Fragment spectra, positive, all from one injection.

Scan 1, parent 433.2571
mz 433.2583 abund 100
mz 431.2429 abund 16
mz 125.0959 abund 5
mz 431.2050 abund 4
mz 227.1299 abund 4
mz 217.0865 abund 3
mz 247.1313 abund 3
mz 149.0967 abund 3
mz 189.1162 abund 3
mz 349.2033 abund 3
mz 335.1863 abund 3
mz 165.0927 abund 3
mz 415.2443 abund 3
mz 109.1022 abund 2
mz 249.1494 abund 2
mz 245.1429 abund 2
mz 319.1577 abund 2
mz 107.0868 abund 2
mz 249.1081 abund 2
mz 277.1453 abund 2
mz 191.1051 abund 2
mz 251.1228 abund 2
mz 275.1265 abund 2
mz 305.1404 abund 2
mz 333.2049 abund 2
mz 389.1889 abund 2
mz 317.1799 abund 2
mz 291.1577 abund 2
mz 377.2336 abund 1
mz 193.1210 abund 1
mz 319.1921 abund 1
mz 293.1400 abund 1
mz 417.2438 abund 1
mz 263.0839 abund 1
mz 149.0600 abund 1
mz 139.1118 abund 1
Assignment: Tentative composition C23H38NaO6+. This scan alone may not settle the call. Retention 357 s.

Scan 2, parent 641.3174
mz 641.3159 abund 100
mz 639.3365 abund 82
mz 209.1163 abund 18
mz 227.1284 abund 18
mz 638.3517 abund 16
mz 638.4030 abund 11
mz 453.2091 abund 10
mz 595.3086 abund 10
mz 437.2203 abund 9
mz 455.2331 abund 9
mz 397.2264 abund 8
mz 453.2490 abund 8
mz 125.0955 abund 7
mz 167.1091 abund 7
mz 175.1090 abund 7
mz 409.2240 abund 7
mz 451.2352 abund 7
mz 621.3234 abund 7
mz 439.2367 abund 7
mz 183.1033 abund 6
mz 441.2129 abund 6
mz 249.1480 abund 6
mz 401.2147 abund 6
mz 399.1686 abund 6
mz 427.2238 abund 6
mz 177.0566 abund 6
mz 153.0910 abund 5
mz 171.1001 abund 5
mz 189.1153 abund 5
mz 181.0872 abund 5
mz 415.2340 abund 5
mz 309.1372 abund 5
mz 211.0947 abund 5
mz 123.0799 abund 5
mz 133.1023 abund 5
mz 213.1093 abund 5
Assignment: Tentative composition C32H49O13+. Retention 359 s.

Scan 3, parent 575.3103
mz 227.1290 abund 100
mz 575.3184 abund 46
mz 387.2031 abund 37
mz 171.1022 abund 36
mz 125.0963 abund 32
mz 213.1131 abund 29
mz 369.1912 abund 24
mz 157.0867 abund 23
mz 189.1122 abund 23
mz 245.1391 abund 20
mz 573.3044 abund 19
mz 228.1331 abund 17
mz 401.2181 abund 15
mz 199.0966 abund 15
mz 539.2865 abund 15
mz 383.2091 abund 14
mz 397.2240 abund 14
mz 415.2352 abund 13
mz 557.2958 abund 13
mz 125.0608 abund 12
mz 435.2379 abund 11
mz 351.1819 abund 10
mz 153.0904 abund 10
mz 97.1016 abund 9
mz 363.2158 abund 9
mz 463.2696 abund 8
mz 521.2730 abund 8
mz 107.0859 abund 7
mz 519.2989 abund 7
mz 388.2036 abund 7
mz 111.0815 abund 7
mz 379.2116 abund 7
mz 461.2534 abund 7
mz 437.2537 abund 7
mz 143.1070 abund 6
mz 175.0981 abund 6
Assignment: Tentative composition C28H47O12+. Retention 362 s.

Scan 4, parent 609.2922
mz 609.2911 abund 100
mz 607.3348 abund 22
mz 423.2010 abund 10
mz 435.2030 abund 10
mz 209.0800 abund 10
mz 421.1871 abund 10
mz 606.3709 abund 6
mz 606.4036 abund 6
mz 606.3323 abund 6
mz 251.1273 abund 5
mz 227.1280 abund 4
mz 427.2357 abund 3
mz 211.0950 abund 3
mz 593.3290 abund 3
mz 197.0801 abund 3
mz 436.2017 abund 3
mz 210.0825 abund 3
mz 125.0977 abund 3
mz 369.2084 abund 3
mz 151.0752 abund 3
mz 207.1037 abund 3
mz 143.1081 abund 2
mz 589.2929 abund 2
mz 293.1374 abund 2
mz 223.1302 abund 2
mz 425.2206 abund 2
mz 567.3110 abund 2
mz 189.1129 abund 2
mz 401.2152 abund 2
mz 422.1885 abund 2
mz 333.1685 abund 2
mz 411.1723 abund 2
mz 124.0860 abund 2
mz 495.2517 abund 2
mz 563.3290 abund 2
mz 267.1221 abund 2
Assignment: Low-mass fragments fit 143.1081 C8H15O2+. No formula scored well. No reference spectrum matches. Retention 364 s.

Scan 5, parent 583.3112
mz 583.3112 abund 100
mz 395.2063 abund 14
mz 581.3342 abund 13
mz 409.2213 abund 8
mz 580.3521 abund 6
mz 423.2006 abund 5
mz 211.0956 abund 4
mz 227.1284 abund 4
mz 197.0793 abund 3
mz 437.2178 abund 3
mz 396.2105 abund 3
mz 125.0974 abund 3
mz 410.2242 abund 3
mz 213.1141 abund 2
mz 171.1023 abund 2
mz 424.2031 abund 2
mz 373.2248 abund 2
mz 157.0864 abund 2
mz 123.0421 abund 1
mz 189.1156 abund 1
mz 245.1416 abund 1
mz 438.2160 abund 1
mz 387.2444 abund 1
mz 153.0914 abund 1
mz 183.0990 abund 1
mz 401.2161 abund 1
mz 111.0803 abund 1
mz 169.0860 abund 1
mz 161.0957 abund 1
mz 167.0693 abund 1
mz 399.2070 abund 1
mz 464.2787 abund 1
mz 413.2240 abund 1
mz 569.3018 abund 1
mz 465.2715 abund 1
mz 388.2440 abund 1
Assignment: Tentative composition C28H48NaO11+. Retention 365 s.

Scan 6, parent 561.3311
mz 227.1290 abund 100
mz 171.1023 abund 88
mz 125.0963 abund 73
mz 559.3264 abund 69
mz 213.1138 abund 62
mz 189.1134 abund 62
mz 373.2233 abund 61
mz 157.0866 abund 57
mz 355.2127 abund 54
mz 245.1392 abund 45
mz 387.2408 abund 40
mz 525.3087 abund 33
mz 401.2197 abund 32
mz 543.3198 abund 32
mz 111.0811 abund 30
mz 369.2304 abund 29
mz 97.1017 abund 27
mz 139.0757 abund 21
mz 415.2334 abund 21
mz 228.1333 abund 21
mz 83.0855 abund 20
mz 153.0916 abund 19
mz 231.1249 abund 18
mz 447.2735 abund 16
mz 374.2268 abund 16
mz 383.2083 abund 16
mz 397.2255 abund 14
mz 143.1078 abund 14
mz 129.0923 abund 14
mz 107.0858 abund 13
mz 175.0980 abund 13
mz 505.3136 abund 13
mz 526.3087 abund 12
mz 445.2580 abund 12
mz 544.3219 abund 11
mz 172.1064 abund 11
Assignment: Neutral losses: H2O to 543.3198, 2 H2O to 525.3087. Tentative composition C28H49O11+. Retention 366 s.

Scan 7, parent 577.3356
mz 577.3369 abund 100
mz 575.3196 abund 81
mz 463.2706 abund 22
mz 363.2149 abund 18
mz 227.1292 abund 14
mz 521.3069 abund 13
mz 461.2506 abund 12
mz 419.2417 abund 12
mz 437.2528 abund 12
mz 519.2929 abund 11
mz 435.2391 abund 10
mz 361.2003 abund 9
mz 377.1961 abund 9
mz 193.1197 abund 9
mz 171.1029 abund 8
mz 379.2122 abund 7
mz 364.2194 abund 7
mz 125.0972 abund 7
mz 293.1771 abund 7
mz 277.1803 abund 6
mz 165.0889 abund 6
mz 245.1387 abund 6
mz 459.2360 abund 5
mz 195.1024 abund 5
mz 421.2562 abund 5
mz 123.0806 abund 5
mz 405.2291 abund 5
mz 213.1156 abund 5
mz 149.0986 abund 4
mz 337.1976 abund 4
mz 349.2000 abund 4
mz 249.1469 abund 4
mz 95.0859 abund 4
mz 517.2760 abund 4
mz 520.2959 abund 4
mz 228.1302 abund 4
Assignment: Low-mass fragments fit 95.0859 C7H11+. Ranked ion formulas (unconfirmed): C27H49N2O11+, score 0.18. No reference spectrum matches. Retention 367 s.

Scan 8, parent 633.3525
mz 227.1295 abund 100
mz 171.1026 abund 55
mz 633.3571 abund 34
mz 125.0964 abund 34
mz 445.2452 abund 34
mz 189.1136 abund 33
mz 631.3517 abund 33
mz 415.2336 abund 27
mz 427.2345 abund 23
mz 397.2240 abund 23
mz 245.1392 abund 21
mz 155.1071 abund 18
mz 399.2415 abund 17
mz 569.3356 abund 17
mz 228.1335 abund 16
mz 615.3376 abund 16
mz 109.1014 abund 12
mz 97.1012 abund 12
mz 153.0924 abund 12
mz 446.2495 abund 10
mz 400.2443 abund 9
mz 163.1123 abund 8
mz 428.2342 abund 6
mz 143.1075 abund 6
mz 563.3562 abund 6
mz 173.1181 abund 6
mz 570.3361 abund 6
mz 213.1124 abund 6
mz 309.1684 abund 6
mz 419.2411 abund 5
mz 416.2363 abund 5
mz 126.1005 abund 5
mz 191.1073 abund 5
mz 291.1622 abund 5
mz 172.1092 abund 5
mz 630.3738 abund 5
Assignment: Neutral losses: CH2O2 + H2O to 569.3356. Tentative composition C31H53O13+. Retention 368 s.

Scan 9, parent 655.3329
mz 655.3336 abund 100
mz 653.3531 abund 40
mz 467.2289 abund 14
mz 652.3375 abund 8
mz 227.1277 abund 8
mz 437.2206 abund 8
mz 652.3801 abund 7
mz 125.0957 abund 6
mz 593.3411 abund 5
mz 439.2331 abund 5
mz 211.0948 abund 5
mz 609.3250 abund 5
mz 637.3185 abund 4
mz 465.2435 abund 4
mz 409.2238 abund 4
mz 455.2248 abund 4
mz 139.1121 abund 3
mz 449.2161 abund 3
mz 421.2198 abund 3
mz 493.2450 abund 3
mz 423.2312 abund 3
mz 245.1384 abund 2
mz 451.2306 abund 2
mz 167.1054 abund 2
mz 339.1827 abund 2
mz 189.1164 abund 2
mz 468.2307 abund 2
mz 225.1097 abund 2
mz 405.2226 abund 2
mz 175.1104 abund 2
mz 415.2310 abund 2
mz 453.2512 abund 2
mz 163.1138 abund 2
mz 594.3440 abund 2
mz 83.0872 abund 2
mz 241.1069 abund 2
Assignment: Neutral losses: CH2O2 to 609.3250. Tentative composition C31H52NaO13+. Retention 368 s.

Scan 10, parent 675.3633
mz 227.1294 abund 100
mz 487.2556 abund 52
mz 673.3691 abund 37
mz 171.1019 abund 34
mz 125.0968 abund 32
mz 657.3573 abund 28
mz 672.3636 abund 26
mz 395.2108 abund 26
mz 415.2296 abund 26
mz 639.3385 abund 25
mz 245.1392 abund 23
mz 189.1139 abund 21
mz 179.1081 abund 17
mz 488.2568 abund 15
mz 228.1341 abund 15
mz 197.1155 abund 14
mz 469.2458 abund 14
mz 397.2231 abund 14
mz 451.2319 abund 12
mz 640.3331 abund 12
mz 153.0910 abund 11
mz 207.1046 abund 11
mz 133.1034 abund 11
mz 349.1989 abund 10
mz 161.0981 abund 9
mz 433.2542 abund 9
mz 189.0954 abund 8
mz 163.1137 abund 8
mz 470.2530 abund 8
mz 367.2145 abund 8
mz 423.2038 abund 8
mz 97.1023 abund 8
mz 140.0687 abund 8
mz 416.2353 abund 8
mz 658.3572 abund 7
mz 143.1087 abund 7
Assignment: Neutral losses: H2O to 657.3573. Tentative composition C33H55O14+. Retention 371 s.

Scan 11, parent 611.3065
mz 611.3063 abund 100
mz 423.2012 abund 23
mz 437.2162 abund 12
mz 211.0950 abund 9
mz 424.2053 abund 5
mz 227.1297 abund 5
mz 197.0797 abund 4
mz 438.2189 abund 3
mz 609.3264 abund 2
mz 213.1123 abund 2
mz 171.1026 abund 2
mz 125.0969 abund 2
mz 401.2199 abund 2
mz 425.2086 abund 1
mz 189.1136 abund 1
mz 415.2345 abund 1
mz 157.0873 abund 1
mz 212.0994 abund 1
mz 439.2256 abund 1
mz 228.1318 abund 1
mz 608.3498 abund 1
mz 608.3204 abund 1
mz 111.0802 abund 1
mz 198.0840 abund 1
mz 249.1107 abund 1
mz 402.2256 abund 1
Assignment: Tentative composition C29H48NaO12+. Retention 371 s.

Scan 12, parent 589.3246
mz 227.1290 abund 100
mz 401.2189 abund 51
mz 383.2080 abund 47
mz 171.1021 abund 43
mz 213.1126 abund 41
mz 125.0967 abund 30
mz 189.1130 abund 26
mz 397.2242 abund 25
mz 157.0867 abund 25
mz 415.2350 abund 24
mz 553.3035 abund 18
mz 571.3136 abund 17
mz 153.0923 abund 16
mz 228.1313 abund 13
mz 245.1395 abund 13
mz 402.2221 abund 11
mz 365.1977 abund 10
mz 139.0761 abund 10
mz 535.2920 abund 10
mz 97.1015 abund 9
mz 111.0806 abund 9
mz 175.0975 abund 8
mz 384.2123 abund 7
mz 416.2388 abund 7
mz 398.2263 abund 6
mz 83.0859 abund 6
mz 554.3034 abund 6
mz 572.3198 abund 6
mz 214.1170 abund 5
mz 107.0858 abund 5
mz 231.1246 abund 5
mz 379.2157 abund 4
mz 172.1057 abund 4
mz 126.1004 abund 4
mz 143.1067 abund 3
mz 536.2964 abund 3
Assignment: Neutral losses: H2O to 571.3136, 2 H2O to 553.3035. Tentative composition C29H49O12+. Retention 372 s.

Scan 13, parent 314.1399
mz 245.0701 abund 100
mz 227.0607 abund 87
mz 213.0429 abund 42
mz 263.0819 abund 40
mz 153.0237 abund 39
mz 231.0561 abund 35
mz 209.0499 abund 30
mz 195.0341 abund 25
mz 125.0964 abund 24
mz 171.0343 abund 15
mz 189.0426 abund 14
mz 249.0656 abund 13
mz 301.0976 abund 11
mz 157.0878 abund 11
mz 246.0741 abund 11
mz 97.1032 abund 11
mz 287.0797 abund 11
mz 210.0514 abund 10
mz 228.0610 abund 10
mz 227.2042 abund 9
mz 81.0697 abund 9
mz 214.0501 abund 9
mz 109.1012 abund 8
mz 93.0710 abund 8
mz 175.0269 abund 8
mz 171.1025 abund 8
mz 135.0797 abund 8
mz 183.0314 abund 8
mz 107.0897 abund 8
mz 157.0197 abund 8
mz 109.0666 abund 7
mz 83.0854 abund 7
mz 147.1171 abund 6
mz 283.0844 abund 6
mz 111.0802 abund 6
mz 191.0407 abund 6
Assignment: Low-mass fragments fit 109.1012 C8H13+, 93.0710 C7H9+, 83.0854 C6H11+. No formula scored well. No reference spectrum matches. Retention 372 s.

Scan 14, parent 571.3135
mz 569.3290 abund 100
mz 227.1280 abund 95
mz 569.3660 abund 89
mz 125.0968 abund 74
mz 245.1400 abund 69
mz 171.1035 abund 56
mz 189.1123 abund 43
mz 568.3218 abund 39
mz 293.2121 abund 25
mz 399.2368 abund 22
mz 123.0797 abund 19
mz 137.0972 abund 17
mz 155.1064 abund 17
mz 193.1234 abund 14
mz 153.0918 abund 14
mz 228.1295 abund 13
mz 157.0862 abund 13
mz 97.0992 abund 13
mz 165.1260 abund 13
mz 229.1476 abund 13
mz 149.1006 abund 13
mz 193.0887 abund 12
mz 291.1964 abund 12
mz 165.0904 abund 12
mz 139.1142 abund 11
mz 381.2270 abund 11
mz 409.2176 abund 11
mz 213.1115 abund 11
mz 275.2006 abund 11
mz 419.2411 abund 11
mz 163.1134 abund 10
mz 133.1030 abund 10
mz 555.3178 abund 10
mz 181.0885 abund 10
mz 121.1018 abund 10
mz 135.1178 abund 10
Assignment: The ion is C29H47O11+. This ion alone may not settle the call. Retention 374 s.

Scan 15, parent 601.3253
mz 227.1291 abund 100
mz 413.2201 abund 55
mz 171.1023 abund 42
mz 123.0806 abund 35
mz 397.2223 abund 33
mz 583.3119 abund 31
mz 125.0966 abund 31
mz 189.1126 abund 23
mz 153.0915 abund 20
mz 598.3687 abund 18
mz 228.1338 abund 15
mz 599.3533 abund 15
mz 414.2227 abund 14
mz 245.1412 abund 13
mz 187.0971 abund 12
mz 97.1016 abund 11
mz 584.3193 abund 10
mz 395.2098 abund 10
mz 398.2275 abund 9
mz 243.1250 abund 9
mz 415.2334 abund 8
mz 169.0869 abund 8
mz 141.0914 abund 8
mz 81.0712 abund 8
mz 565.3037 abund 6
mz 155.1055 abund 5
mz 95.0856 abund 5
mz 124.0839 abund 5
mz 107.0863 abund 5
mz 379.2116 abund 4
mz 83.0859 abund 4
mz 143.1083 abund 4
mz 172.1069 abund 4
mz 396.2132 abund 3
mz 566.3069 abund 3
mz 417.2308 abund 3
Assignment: Tentative composition C30H49O12+. Retention 375 s.

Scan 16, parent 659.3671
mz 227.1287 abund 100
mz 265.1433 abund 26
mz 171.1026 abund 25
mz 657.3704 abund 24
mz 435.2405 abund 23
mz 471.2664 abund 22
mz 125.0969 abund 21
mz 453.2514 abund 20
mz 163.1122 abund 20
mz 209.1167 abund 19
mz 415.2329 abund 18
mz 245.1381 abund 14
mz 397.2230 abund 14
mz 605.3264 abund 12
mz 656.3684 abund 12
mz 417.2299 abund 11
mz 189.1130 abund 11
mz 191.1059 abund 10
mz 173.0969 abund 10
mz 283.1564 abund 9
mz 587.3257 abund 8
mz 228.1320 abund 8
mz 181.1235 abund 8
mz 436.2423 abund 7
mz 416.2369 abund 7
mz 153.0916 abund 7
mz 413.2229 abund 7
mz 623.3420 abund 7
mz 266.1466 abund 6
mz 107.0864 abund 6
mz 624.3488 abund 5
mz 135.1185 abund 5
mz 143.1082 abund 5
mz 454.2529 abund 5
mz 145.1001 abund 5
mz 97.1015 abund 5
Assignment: Low-mass fragments fit 143.1082 C8H15O2+, 135.1185 C10H15+, 107.0864 C8H11+. No formula scored well. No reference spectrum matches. Retention 375 s.

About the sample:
Organism: Homo sapiens
MS platform: maXis
Study design: Untargeted metabolomics of human fecal and plasma samples, a subset of two larger datasets, matched between the two sample types.
Preparation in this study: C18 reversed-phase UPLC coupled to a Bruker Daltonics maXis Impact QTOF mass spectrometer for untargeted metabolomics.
Method: C18 RP-UPLC, Bruker maXis Impact
Study: ONR Fecal match - ONR Plasma match
Repository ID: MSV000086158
